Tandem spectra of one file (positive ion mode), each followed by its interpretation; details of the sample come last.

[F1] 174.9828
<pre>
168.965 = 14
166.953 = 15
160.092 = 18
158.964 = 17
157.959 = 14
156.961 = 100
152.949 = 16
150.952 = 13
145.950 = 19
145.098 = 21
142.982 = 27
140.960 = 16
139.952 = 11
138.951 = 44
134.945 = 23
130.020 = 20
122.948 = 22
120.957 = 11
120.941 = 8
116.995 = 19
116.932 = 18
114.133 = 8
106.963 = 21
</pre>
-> Likely inorganic or metal-containing ion. A better scan would help confirm this. It comes off at 96 s.

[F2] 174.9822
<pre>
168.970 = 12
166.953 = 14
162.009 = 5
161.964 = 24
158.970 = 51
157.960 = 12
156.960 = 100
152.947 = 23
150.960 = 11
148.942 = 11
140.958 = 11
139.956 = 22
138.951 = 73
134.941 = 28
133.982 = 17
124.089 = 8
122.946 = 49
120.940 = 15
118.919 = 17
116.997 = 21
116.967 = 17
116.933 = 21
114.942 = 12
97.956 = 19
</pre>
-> Likely inorganic or metal-containing ion. It comes off at 95 s.

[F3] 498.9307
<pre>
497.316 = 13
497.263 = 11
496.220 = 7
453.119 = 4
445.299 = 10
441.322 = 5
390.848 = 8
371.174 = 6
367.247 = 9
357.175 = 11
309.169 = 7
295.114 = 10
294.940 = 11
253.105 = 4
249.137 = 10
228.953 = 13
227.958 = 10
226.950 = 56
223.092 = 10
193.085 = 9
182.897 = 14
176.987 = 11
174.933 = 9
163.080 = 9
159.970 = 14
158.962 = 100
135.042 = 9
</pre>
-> Likely inorganic or metal-containing ion. A better scan would help confirm this. It comes off at 577 s.

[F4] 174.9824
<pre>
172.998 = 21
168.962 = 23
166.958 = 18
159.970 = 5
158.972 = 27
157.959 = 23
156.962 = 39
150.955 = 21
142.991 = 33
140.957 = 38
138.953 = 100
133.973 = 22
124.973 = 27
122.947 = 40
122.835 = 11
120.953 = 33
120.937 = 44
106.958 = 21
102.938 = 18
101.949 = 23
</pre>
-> Likely inorganic or metal-containing ion. A better scan would help confirm this. It comes off at 164 s.

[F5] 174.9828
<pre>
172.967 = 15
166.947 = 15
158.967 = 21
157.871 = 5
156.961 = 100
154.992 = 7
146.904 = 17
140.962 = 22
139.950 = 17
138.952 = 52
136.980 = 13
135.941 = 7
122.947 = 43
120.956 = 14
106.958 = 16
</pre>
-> Likely inorganic or metal-containing ion. It comes off at 128 s.

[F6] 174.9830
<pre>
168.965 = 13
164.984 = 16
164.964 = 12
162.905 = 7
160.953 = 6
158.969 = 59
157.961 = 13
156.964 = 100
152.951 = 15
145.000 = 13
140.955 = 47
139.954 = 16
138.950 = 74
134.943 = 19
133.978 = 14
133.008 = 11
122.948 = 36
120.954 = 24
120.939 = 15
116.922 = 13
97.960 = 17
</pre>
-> Likely inorganic or metal-containing ion. It comes off at 98 s.

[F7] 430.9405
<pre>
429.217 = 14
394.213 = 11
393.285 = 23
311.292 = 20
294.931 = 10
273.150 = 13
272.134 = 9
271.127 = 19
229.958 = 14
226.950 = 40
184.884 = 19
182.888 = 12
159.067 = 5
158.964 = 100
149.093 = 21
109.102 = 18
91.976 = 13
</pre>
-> Likely inorganic or metal-containing ion. A better scan would help confirm this. It comes off at 558 s.

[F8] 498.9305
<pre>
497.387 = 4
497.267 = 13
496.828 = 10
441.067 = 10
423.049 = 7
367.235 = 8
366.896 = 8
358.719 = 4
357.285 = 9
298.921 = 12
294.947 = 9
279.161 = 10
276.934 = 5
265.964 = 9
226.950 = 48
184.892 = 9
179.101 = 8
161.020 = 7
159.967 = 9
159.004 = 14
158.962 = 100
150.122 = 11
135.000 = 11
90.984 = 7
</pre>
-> Likely inorganic or metal-containing ion. A better scan would help confirm this. It comes off at 578 s.

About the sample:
Organism: Acropora yongei
Instrument: maXis
Sample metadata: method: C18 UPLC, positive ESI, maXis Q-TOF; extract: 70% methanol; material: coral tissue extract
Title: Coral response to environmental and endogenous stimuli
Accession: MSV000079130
